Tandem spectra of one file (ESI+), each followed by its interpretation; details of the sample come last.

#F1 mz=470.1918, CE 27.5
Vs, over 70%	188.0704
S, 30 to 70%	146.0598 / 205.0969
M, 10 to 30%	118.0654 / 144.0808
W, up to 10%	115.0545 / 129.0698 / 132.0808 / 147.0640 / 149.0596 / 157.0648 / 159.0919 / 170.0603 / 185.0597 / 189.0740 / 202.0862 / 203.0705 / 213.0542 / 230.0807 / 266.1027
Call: Best ion formula, uncertain: C24H28N3O7+.
Peaks: 230.0807 C13H12NO3+; 213.0542 C13H9O3+; 205.0969 C11H13N2O2+; 203.0705 C12H11O3+; 202.0862 C12H12NO2+; 188.0704 C11H10NO2+; 185.0597 C12H9O2+; 170.0603 C11H8NO+; 159.0919 C10H11N2+; 157.0648 C11H9O+; 146.0598 C9H8NO+; 144.0808 C10H10N+; 132.0808 C9H10N+; 129.0698 C10H9+; 118.0654 C8H8N+

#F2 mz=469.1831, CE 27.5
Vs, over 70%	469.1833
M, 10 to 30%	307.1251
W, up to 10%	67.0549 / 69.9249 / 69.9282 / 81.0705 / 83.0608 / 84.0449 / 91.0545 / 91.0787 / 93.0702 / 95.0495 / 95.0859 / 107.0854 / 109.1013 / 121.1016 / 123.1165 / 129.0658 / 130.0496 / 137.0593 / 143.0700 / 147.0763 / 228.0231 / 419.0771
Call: Fragments with one fitting formula: 147.0763 C5H11N2O3+, 130.0496 C5H8NO3+, 129.0658 C5H9N2O2+, 123.1165 C9H15+, 121.1016 C9H13+, 109.1013 C8H13+, 107.0854 C8H11+, 95.0859 C7H11+, 95.0495 C6H7O+, 93.0702 C7H9+, 91.0545 C7H7+, 84.0449 C4H6NO+, 83.0608 C4H7N2+, 81.0705 C6H9+, 67.0549 C5H7+.

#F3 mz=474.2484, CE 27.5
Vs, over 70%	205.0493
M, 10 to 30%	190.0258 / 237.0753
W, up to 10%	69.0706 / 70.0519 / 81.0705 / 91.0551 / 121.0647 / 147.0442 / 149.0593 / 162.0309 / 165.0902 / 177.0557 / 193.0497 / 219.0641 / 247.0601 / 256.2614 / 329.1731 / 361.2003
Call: Best ion formula, uncertain: C26H36NO7+.
Peaks: 361.2003 C21H29O5+; 247.0601 C13H11O5+; 237.0753 C12H13O5+; 205.0493 C11H9O4+; 190.0258 C10H6O4+•; 121.0647 C8H9O+

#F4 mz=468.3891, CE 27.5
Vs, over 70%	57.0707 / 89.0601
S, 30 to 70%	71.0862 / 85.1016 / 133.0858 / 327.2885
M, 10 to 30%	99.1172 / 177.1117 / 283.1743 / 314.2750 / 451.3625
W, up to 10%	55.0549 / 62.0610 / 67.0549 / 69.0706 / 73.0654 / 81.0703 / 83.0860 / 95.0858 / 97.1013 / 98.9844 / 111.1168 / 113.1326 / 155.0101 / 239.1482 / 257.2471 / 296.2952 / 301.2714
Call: [M+NH4]+ of C24H50O7; a weak lead is Hexaethylene glycol monododecyl ether, CCCCCCCCCCCCOCCOCCOCCOCCOCCOCCO or something close to it. Class: Organooxygen compounds.
Ranked candidates for C24H50O7 [M+NH4]+: 0.56 Hexaethylene glycol monododecyl ether, CCCCCCCCCCCCOCCOCCOCCOCCOCCOCCO; 0.44 none of these
Peaks: 451.3625 C24H51O7+ (NH3 lost); 283.1743 C12H27O7+; 257.2471 C16H33O2+; 239.1482 C10H23O6+; 111.1168 C8H15+; 99.1172 C7H15+; 97.1013 C7H13+; 95.0858 C7H11+; 85.1016 C6H13+; 83.0860 C6H11+; 73.0654 C4H9O+; 71.0862 C5H11+; 69.0706 C5H9+; 67.0549 C5H7+; 57.0707 C4H9+; 55.0549 C4H7+

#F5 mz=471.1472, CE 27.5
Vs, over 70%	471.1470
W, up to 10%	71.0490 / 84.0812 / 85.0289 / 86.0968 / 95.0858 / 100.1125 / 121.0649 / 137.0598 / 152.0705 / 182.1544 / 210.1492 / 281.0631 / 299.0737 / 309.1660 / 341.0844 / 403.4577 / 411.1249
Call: Tentative formulas, best first: C16H27N2O14+ (score 0.19, explains 96%). Fragments with one fitting formula: 121.0649 C8H9O+, 100.1125 C6H14N+, 95.0858 C7H11+, 86.0968 C5H12N+, 85.0289 C4H5O2+, 84.0812 C5H10N+.

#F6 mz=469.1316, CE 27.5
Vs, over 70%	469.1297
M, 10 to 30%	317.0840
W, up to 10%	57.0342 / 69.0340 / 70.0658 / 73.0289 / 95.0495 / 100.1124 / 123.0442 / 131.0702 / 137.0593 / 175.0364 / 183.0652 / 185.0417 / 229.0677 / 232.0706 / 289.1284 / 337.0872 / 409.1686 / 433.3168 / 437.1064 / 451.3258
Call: Likely Gaultherin, COC(=O)c1ccccc1OC1OC(COC2OCC(O)C(O)C2O)C(O)C(O)C1O or a close isomer (C19H26O12, [M+Na]+).
Ranked candidates for C19H26O12 [M+Na]+: 0.38 Gaultherin, COC(=O)c1ccccc1OC1OC(COC2OCC(O)C(O)C2O)C(O)C(O)C1O; 0.62 none of these
Peaks: 469.1297 C19H26NaO12+ precursor; 437.1064 C18H22NaO11+ (CH4O lost); 317.0840 C11H18NaO9+; 289.1284 C13H21O7+; 232.0706 C11H13NaO4+•; 229.0677 C8H14NaO6+; 185.0417 C6H10NaO5+; 183.0652 C9H11O4+; 175.0364 C8H8NaO3+; 137.0593 C8H9O2+; 131.0702 C6H11O3+; 123.0442 C7H7O2+; 95.0495 C6H7O+; 73.0289 C3H5O2+; 57.0342 C3H5O+

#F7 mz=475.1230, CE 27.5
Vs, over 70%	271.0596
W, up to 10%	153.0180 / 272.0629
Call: Likely Apigenin 7-O-(6''-O-acetylglucoside), CC(=O)OCC1OC(Oc2cc(O)c3c(=O)cc(-c4ccc(O)cc4)oc3c2)C(O)C(O)C1O or a close isomer (C23H22O11, [M+H]+).
Peaks: 271.0596 C15H11O5+; 153.0180 C7H5O4+

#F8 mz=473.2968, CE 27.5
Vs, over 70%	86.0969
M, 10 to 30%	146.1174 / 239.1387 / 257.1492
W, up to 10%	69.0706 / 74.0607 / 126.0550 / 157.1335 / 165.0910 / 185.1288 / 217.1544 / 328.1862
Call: Ion C22H41N4O7+, likely [M+H]+ of C22H40N4O7; structure open.
Peaks: 328.1862 C15H26N3O5+; 257.1492 C12H21N2O4+; 239.1387 C12H19N2O3+; 217.1544 C10H21N2O3+; 165.0910 C10H13O2+; 146.1174 C7H16NO2+; 126.0550 C6H8NO2+; 86.0969 C5H12N+; 74.0607 C3H8NO+; 69.0706 C5H9+

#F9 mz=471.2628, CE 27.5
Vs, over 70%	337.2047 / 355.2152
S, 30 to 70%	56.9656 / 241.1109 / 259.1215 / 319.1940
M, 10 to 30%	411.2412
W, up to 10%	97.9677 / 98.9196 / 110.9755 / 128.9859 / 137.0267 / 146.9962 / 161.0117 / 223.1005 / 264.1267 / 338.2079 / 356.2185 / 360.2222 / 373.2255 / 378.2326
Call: Tentative formulas, best first: C22H39N4O5S+ (score 0.09, explains 87%). Precursor loses C2H4O2 to 411.2412.

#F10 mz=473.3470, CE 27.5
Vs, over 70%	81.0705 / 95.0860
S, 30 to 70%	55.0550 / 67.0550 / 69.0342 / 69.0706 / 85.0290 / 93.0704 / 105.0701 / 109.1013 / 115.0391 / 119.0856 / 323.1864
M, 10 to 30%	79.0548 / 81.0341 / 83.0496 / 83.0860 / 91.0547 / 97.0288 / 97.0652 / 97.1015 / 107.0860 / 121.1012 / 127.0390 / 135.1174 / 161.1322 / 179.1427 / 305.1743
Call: Fragments with one fitting formula: 161.1322 C12H17+, 135.1174 C10H15+, 127.0390 C6H7O3+, 121.1012 C9H13+, 119.0856 C9H11+, 115.0391 C5H7O3+, 109.1013 C8H13+, 107.0860 C8H11+, 105.0701 C8H9+, 97.1015 C7H13+, 97.0652 C6H9O+, 97.0288 C5H5O2+, 95.0860 C7H11+, 93.0704 C7H9+, 91.0547 C7H7+, 85.0290 C4H5O2+, 83.0860 C6H11+, 83.0496 C5H7O+, 81.0705 C6H9+, 81.0341 C5H5O+, 79.0548 C6H7+, 69.0706 C5H9+, 69.0342 C4H5O+, 67.0550 C5H7+, 55.0550 C4H7+. Commonly read as 91.0547 (benzyl or tropylium), though other structures fit.

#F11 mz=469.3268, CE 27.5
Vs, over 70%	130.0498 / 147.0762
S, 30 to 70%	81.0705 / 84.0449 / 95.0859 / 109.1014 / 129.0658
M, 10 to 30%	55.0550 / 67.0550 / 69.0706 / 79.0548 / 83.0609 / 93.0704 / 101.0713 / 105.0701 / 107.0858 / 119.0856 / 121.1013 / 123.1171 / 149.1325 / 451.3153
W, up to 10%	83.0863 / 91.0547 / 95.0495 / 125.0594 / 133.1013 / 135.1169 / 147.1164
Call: Ion C25H45N2O6+, likely [M+H]+ of C25H44N2O6; structure open.
Peaks: 451.3153 C25H43N2O5+ (H2O lost); 149.1325 C11H17+; 147.1164 C11H15+; 147.0762 C5H11N2O3+; 135.1169 C10H15+; 133.1013 C10H13+; 130.0498 C5H8NO3+; 129.0658 C5H9N2O2+; 125.0594 C7H9O2+; 123.1171 C9H15+; 121.1013 C9H13+; 119.0856 C9H11+; 109.1014 C8H13+; 107.0858 C8H11+; 105.0701 C8H9+; 101.0713 C4H9N2O+; 95.0859 C7H11+; 95.0495 C6H7O+; 93.0704 C7H9+; 91.0547 C7H7+; 84.0449 C4H6NO+; 83.0863 C6H11+; 83.0609 C4H7N2+; 81.0705 C6H9+; 79.0548 C6H7+; 69.0706 C5H9+; 67.0550 C5H7+; 55.0550 C4H7+

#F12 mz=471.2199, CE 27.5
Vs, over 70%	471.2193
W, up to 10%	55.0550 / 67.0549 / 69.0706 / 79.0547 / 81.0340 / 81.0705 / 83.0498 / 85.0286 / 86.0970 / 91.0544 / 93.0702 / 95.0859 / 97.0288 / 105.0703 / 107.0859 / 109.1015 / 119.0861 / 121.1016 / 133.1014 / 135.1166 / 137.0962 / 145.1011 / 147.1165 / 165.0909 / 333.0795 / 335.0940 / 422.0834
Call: Fragments with one fitting formula: 147.1165 C11H15+, 145.1011 C11H13+, 137.0962 C9H13O+, 135.1166 C10H15+, 133.1014 C10H13+, 121.1016 C9H13+, 119.0861 C9H11+, 109.1015 C8H13+, 107.0859 C8H11+, 105.0703 C8H9+, 97.0288 C5H5O2+, 95.0859 C7H11+, 93.0702 C7H9+, 91.0544 C7H7+, 86.0970 C5H12N+, 85.0286 C4H5O2+, 83.0498 C5H7O+, 81.0705 C6H9+, 81.0340 C5H5O+, 79.0547 C6H7+, 69.0706 C5H9+, 67.0549 C5H7+, 55.0550 C4H7+. Commonly read as 86.0970 (leucine or isoleucine immonium), though other structures fit.

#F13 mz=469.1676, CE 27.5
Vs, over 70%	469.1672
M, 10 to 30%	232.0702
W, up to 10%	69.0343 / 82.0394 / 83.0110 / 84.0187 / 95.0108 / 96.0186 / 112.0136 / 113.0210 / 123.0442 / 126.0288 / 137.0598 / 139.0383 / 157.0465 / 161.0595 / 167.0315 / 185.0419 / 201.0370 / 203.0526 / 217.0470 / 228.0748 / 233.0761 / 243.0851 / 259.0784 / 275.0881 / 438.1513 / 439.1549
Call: [M+Na]+ of C20H30O11; a weak lead is COc1cc(C=CCO)cc(OC)c1OC(CO)COC1OC(CO)C(O)C(O)C1O or something close to it.
Ranked candidates for C20H30O11 [M+Na]+: 0.64 COc1cc(C=CCO)cc(OC)c1OC(CO)COC1OC(CO)C(O)C(O)C1O; 0.36 none of these
Peaks: 469.1672 C20H30NaO11+ precursor; 438.1513 C19H27NaO10+•; 275.0881 C13H16NaO5+; 259.0784 C9H16NaO7+; 232.0702 C11H13NaO4+•; 217.0470 C10H10NaO4+; 203.0526 C6H12NaO6+; 201.0370 C6H10NaO6+; 185.0419 C6H10NaO5+; 167.0315 C6H8NaO4+; 139.0383 C7H7O3+; 123.0442 C7H7O2+; 113.0210 C3H6NaO3+; 95.0108 C3H4NaO2+; 83.0110 C2H4NaO2+

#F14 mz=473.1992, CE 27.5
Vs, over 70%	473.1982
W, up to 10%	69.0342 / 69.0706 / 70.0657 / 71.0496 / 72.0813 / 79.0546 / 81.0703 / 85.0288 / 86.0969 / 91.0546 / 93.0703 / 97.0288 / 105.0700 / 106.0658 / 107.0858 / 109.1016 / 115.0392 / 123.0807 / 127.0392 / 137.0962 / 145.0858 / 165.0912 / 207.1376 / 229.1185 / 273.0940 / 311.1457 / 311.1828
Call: Tentative formulas, best first: C17H33N2O13+ (score 0.13, explains 100%). Precursor loses C6H10O5 to 311.1457. Fragments with one fitting formula: 137.0962 C9H13O+, 127.0392 C6H7O3+, 123.0807 C8H11O+, 115.0392 C5H7O3+, 109.1016 C8H13+, 107.0858 C8H11+, 106.0658 C7H8N+, 105.0700 C8H9+, 97.0288 C5H5O2+, 93.0703 C7H9+, 91.0546 C7H7+, 86.0969 C5H12N+, 85.0288 C4H5O2+, 81.0703 C6H9+, 79.0546 C6H7+, 72.0813 C4H10N+, 71.0496 C4H7O+, 70.0657 C4H8N+, 69.0706 C5H9+, 69.0342 C4H5O+. Commonly read as 91.0546 (benzyl or tropylium), 86.0969 (leucine or isoleucine immonium), 70.0657 (proline immonium), though other structures fit.

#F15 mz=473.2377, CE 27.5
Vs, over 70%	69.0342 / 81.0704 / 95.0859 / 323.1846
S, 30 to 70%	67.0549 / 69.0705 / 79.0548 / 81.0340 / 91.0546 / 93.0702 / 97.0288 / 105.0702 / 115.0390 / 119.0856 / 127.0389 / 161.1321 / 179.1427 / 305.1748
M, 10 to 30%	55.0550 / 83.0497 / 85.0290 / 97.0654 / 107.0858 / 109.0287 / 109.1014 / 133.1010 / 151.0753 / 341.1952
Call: Best ion formula, uncertain: C23H37O10+.
Peaks: 341.1952 C18H29O6+; 323.1846 C18H27O5+; 305.1748 C18H25O4+; 179.1427 C12H19O+; 161.1321 C12H17+; 151.0753 C9H11O2+; 133.1010 C10H13+; 127.0389 C6H7O3+; 119.0856 C9H11+; 115.0390 C5H7O3+; 109.1014 C8H13+; 109.0287 C6H5O2+; 107.0858 C8H11+; 105.0702 C8H9+; 97.0654 C6H9O+; 97.0288 C5H5O2+; 95.0859 C7H11+; 93.0702 C7H9+; 91.0546 C7H7+; 85.0290 C4H5O2+; 83.0497 C5H7O+; 81.0704 C6H9+; 81.0340 C5H5O+; 79.0548 C6H7+; 69.0705 C5H9+; 69.0342 C4H5O+; 67.0549 C5H7+; 55.0550 C4H7+

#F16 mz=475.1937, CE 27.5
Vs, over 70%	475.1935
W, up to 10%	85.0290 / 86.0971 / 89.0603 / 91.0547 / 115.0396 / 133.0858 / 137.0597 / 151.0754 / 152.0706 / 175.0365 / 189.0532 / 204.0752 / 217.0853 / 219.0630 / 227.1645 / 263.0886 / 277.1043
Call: Fragments with one fitting formula: 152.0706 C8H10NO2+, 115.0396 C5H7O3+, 91.0547 C7H7+, 89.0603 C4H9O2+, 86.0971 C5H12N+, 85.0290 C4H5O2+. Commonly read as 91.0547 (benzyl or tropylium), 89.0603 (polyethylene glycol unit), 86.0971 (leucine or isoleucine immonium), though other structures fit.

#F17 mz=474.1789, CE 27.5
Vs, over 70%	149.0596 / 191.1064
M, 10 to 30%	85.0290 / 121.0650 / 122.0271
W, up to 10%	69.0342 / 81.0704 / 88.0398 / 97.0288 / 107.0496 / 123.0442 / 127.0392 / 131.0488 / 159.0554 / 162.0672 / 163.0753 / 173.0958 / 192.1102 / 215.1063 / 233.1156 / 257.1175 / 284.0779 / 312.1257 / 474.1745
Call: Best ion formula, uncertain: C21H32NO9S+.
Peaks: 474.1745 C21H32NO9S+ precursor; 215.1063 C14H15O2+; 191.1064 C12H15O2+; 149.0596 C9H9O2+; 123.0442 C7H7O2+; 122.0271 C3H8NO2S+; 121.0650 C8H9O+; 85.0290 C4H5O2+

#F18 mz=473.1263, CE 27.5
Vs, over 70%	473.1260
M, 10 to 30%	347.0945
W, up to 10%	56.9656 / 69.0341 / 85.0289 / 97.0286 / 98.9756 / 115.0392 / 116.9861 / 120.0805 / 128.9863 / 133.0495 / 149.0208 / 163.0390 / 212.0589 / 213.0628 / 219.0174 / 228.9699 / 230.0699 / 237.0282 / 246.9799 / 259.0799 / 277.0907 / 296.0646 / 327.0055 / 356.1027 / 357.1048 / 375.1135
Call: Precursor loses C12H20O10 to 149.0208. Fragments with one fitting formula: 120.0805 C8H10N+, 115.0392 C5H7O3+, 97.0286 C5H5O2+, 85.0289 C4H5O2+, 69.0341 C4H5O+.

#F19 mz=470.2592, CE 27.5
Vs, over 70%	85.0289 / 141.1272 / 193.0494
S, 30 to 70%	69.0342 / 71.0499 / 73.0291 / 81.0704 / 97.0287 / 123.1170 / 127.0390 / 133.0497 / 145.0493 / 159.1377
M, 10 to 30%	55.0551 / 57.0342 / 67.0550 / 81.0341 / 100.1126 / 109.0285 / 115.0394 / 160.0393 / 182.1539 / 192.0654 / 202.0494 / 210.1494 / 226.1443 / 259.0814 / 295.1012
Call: Best ion formula, uncertain: C20H40NO11+.
Peaks: 226.1443 C12H20NO3+; 210.1494 C12H20NO2+; 202.0494 C11H8NO3+; 193.0494 C10H9O4+; 192.0654 C10H10NO3+; 182.1539 C11H20NO+; 160.0393 C9H6NO2+; 159.1377 C9H19O2+; 145.0493 C6H9O4+; 141.1272 C9H17O+; 133.0497 C5H9O4+; 127.0390 C6H7O3+; 123.1170 C9H15+; 115.0394 C5H7O3+; 109.0285 C6H5O2+; 97.0287 C5H5O2+; 85.0289 C4H5O2+; 81.0704 C6H9+; 81.0341 C5H5O+; 73.0291 C3H5O2+; 71.0499 C4H7O+; 69.0342 C4H5O+; 67.0550 C5H7+; 57.0342 C3H5O+; 55.0551 C4H7+

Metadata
Source given for the study: Clematis chinensis
MS platform: Q Exactive
Dataset: Reference metabolome of Clematis chinensis, several tissues, redundant spectra removed
